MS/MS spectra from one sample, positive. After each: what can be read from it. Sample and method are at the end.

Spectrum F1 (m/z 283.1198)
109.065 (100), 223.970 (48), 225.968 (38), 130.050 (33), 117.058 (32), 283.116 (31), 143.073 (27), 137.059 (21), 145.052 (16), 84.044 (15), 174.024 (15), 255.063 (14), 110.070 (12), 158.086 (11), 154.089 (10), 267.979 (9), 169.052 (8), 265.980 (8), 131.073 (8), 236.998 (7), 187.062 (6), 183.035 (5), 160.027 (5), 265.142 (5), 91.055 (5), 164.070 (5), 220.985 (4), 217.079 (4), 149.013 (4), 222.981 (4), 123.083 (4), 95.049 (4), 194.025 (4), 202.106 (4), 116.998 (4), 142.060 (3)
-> Small ions: 109.065 C7H9O+, 84.044 C4H6NO+. Often a marker: 84.044 (glutamate or glutamine fragment); isomers are possible. Elutes at 176 s.

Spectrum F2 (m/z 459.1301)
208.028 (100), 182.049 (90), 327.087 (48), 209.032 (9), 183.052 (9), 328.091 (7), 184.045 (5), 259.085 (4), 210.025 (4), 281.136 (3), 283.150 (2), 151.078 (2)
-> [M+H]+ of C16H22N6O8S, probably CSc1nc(NC(=O)NC(C(=O)O)C(C)O)c2ncn(C3OC(CO)C(O)C3O)c2n1. Elutes at 168 s.
Candidates for C16H22N6O8S [M+H]+, with the chance of each: CSc1nc(NC(=O)NC(C(=O)O)C(C)O)c2ncn(C3OC(CO)C(O)C3O)c2n1: 0.73 | something else: 0.27
Peak formulas, by exact mass: 182.049: C6H8N5S+ | 184.045: C4H10NO7+ | 208.028: C7H6N5OS+ | 210.025: C6H4N5O4+ | 327.087: C11H15N6O4S+ (piece *n1cnc2c(NC(=O)NC(C(=O)O)C(C)O)nc(SC)nc21)

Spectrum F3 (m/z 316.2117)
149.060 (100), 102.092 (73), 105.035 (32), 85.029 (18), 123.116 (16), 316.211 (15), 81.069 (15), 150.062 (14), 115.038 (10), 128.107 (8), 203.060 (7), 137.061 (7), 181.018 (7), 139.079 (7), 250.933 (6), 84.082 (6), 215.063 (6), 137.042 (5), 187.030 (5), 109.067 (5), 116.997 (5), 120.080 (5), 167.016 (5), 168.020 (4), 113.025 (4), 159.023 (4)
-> A weak lead: CAR 9:1;O, C16H29NO5, [M+H]+. This scan alone may not settle the call. Elutes at 140 s.
Peak formulas, by exact mass: 85.029: C4H5O2+ | 102.092: C5H12NO+ | 115.038: C5H7O3+ | 120.080: C8H10N+ | 123.116: C9H15+ | 128.107: C7H14NO+ | 149.060: C9H9O2+ | 316.211: C16H30NO5+ precursor

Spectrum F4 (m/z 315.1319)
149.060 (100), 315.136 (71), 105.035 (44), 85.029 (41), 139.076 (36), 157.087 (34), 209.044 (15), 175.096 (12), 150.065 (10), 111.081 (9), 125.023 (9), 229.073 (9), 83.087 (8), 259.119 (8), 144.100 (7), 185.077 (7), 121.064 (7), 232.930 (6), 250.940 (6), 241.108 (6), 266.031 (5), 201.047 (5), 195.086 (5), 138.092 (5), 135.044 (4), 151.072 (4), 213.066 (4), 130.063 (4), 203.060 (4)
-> Small ions: 125.023 C6H5O3+, 111.081 C7H11O+. Elutes at 150 s.

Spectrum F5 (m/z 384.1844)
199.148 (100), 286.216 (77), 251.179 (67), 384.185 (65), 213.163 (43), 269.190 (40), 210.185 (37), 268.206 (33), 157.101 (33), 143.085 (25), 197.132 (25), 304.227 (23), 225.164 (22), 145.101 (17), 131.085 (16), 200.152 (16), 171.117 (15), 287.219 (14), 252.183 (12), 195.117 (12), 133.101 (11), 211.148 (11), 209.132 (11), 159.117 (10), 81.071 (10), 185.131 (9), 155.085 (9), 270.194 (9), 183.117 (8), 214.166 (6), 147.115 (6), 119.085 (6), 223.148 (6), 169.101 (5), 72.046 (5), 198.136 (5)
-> C19H30NO5S+; most likely C19H29NO5S as [M+H]+. No structure assigned. Elutes at 159 s.
Peak formulas, by exact mass: 81.071: C6H9+ | 119.085: C9H11+ | 131.085: C10H11+ | 133.101: C10H13+ | 143.085: C11H11+ | 145.101: C11H13+ | 155.085: C12H11+ | 157.101: C12H13+ | 159.117: C12H15+ | 169.101: C13H13+ | 171.117: C13H15+ | 183.117: C14H15+ | 195.117: C15H15+ | 197.132: C15H17+ | 199.148: C15H19+ | 209.132: C16H17+ | 210.185: C13H24NO+ | 211.148: C16H19+ | 213.163: C16H21+ | 223.148: C17H19+ | 225.164: C17H21+ | 286.216: C19H28NO+ loss of H2O4S | 304.227: C19H30NO2+ loss of SO3 | 384.185: C19H30NO5S+ precursor

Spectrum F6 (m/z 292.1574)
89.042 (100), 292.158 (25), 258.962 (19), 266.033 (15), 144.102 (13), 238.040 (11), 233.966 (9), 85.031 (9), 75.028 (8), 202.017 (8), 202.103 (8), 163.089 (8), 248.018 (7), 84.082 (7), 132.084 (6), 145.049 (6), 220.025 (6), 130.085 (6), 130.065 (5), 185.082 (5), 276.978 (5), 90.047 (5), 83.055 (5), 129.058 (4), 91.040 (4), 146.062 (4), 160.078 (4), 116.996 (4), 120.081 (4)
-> Ion formula probably C13H26NO4S+. This scan alone may not settle the call. Elutes at 150 s.
Peak formulas, by exact mass: 89.042: C4H9S+ | 91.040: C3H7O3+ | 130.065: C9H8N+ | 132.084: C6H14NS+ | 144.102: C7H14NO2+ | 145.049: C6H9O4+ | 292.158: C13H26NO4S+ precursor

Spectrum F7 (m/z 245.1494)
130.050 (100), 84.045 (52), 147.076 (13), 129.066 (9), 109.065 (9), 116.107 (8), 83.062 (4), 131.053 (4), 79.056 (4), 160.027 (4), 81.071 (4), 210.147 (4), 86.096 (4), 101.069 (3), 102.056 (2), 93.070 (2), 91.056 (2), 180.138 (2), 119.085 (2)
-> Tentatively hexanoylglutamine, CCCCCC(=O)NC(CCC(N)=O)C(=O)O or a related isomer (C11H20N2O4, [M+H]+). This scan alone may not settle the call. Elutes at 156 s.
Candidates for C11H20N2O4 [M+H]+, with the chance of each: hexanoylglutamine, CCCCCC(=O)NC(CCC(N)=O)C(=O)O: 0.39 | isocaproylglutamine, CC(C)CCC(=O)NC(CCC(N)=O)C(=O)O: 0.10 | something else: 0.51
Peak formulas, by exact mass: 84.045: C4H6NO+ | 109.065: C7H9O+ | 116.107: C6H14NO+ | 129.066: C5H9N2O2+ | 130.050: C5H8NO3+ | 147.076: C5H11N2O3+ loss of C6H10O

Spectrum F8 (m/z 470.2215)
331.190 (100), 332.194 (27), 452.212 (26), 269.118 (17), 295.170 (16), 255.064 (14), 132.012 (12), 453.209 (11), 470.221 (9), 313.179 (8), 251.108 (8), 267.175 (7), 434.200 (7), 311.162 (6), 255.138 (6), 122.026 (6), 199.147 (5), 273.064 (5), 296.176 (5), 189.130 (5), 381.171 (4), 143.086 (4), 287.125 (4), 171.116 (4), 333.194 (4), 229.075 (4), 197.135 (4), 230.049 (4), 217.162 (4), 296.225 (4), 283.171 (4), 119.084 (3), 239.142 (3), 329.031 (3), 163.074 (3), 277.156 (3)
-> C23H36NO7S+; most likely C23H35NO7S as [M+H]+. No structure assigned. Elutes at 176 s.
Peak formulas, by exact mass: 132.012: C4H6NO2S+ | 143.086: C11H11+ | 171.116: C13H15+ | 189.130: C10H21OS+ | 197.135: C12H21S+ | 251.108: C17H15O2+ | 255.138: C17H19O2+ | 267.175: C19H23O+ | 295.170: C20H23O2+ | 313.179: C20H25O3+ | 331.190: C20H27O4+ | 434.200: C23H32NO5S+ loss of 2 H2O | 452.212: C23H34NO6S+ loss of H2O | 470.221: C23H36NO7S+ precursor

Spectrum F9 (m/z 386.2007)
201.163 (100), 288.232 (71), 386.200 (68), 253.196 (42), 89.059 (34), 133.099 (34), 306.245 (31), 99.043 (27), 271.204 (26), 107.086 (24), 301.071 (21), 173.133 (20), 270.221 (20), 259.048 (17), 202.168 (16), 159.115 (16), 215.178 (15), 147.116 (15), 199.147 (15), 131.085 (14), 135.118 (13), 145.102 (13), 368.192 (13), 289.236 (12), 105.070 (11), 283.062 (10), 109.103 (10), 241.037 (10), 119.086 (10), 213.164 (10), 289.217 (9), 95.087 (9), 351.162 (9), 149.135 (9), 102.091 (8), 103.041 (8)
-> Mass differences fit SO3 to 306.245. Small ions: 173.133 C13H17+, 145.102 C11H13+, 119.086 C9H11+, 107.086 C8H11+, 105.070 C8H9+, 89.059 C4H9O2+. Often a marker: 89.059 (polyethylene glycol unit); isomers are possible. Elutes at 169 s.

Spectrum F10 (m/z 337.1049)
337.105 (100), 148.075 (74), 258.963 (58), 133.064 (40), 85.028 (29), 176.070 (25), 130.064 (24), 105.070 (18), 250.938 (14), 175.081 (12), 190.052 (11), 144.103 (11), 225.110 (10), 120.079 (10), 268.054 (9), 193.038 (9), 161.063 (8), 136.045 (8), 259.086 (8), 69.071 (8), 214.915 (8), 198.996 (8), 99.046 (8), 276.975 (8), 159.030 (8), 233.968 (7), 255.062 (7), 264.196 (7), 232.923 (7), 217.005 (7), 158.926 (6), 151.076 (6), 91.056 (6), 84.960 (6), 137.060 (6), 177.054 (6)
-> Small ions: 151.076 C9H11O2+, 105.070 C8H9+, 85.028 C4H5O2+. Elutes at 171 s.

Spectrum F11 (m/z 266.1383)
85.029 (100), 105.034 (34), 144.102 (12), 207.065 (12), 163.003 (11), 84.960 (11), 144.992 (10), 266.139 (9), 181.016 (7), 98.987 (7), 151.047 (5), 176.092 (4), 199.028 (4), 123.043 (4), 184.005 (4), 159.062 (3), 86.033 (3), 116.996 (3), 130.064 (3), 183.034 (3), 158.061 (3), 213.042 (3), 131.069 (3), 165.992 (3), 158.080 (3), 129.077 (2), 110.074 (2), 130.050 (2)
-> Ion formula probably C14H20NO4+. This scan alone may not settle the call. Elutes at 135 s.
Peak formulas, by exact mass: 85.029: C4H5O2+ | 105.034: C7H5O+ | 144.102: C7H14NO2+ | 176.092: C7H14NO4+ loss of C7H6 | 207.065: C11H11O4+ loss of C3H9N | 266.139: C14H20NO4+ precursor

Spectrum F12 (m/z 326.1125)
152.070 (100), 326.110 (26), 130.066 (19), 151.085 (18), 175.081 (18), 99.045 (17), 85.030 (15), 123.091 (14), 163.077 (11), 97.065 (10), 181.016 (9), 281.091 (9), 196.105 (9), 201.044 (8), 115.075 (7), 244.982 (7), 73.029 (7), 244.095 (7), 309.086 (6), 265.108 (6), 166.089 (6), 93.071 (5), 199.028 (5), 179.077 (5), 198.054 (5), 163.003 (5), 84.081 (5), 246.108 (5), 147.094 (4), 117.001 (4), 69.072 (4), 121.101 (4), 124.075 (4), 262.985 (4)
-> Ion formula probably C15H17N3NaO4+. This scan alone may not settle the call. Elutes at 150 s.
Candidates for C15H17N3O4 [M+Na]+, with the chance of each: indol-3-ylacetylglutamine, NC(=O)CCC(NC(=O)Cc1c[nH]c2ccccc12)C(=O)O: 0.16 | something else: 0.84
Peak formulas, by exact mass: 73.029: C3H5O2+ | 84.081: C5H10N+ | 93.071: C7H9+ | 97.065: C6H9O+ | 115.075: C6H11O2+ | 121.101: C9H13+ | 123.091: C7H11N2+ | 130.066: C9H8N+ | 151.085: C6H12N2NaO+ | 152.070: C8H10NO2+ | 244.095: C12H15NNaO3+ loss of C3H2N2O | 309.086: C15H14N2NaO4+ loss of NH3 | 326.110: C15H17N3NaO4+ precursor

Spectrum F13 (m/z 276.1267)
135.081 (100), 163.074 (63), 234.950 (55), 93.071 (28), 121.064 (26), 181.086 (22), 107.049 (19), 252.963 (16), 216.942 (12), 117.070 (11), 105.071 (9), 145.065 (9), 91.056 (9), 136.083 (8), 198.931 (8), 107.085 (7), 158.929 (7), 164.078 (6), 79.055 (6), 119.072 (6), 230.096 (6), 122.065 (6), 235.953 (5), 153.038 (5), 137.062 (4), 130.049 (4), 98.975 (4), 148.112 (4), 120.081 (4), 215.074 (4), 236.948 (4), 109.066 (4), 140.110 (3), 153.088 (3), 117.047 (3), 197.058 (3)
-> Small ions: 117.070 C9H9+, 93.071 C7H9+, 79.055 C6H7+. Elutes at 166 s.

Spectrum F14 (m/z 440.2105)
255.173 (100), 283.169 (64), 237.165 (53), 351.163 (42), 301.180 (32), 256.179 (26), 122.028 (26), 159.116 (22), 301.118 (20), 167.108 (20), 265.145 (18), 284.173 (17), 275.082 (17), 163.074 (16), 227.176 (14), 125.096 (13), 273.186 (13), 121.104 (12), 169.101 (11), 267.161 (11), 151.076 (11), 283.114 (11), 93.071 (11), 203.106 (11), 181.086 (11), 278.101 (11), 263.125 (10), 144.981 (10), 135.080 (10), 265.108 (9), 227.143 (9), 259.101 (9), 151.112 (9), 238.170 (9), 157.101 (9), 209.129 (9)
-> Small ions: 169.101 C13H13+, 157.101 C12H13+, 125.096 C8H13O+. Elutes at 167 s.

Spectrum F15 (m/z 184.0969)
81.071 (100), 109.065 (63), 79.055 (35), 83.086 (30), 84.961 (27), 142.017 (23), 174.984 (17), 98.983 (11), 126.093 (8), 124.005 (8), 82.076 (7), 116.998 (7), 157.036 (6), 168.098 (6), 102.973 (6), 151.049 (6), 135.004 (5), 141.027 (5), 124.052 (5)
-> Ion formula probably C9H14NO3+. The call may need more than this one scan. Elutes at 161 s.
Peak formulas, by exact mass: 79.055: C6H7+ | 81.071: C6H9+ | 83.086: C6H11+ | 109.065: C7H9O+ loss of C2H5NO2

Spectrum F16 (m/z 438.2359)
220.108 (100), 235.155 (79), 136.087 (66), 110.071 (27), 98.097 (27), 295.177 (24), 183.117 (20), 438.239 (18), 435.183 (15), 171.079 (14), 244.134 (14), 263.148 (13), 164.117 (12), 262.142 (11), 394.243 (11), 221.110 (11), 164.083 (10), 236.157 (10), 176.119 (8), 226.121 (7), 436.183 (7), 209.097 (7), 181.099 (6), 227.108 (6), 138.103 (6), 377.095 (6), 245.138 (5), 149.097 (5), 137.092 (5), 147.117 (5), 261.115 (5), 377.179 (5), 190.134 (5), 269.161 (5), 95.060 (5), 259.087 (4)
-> Small ions: 149.097 C10H13O+, 136.087 C7H10N3+, 110.071 C5H8N3+, 98.097 C6H12N+. Often a marker: 110.071 (histidine immonium); isomers are possible. Elutes at 179 s.

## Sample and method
Sample origin: Homo sapiens
MS platform: impact
Preparation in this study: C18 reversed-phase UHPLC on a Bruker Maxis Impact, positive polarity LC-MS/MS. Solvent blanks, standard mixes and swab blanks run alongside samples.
Clinical group: non-type 1 diabetes
Material: Urine
Method: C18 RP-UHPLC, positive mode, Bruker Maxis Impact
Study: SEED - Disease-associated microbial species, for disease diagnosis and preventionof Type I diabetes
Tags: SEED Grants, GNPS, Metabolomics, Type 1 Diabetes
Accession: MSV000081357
